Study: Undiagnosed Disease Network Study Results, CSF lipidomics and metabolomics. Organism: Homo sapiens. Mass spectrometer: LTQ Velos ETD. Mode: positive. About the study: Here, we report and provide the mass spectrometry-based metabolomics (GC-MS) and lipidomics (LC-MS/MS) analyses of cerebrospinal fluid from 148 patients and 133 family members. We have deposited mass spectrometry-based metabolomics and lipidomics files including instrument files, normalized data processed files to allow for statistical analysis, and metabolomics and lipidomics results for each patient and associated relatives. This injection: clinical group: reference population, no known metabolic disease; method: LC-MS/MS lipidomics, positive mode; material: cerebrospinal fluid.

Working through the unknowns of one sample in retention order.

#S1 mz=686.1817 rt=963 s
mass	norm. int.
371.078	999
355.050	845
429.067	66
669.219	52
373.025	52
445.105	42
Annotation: Reads as siloxane background ion. This scan alone may not settle the call. Confidence 0.93.

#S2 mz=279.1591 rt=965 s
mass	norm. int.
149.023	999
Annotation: Ion C16H23O4+, likely [M+H]+ of C16H22O4; structure open. Confidence 0.78.
Peaks:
  149.023 C8H5O3+
Structure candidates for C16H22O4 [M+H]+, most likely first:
  Dibutyl phthalate, CCCCOC(=O)c1ccccc1C(=O)OCCCC 0.30
  Diisobutyl phthalate, CC(C)COC(=O)c1ccccc1C(=O)OCC(C)C 0.06
  Octyl hydrogen phthalate, CCCCCCCCOC(=O)c1ccccc1C(=O)O 0.05
  none of these 0.59

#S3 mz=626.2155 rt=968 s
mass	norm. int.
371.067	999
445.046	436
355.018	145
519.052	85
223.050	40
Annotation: Reads as siloxane background ion. This scan alone may not settle the call. Confidence 0.93.

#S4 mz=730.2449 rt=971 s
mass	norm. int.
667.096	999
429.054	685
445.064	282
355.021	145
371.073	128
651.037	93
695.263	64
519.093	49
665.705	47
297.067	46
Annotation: Reads as siloxane background ion. This scan alone may not settle the call. Confidence 0.93.

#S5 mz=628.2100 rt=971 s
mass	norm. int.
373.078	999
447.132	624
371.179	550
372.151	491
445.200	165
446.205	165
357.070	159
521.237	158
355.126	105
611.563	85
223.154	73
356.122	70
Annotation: Reads as siloxane background ion. This scan alone may not settle the call. Confidence 0.86.

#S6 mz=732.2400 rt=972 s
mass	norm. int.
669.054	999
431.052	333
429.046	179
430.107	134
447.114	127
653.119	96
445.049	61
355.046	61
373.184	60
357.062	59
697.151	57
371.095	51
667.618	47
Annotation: Reads as siloxane background ion. This scan alone may not settle the call. Confidence 0.93.

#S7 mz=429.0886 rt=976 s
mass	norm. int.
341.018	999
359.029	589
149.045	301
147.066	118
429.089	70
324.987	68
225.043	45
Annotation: Reads as siloxane background ion. Confidence 0.95.

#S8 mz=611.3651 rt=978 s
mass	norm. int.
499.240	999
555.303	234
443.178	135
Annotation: Tentative composition C40H52O3P+. Confidence 0.66.
Peaks:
  555.303 C36H44O3P+
  499.240 C32H36O3P+
  443.178 C28H28O3P+
Structure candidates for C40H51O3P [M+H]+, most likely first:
  CC(C)(C)c1ccc(OP(Oc2ccc(-c3ccccc3)cc2)Oc2ccc(C(C)(C)C)cc2C(C)(C)C)c(C(C)(C)C)c1 (in silico) 0.10
  none of these 0.90
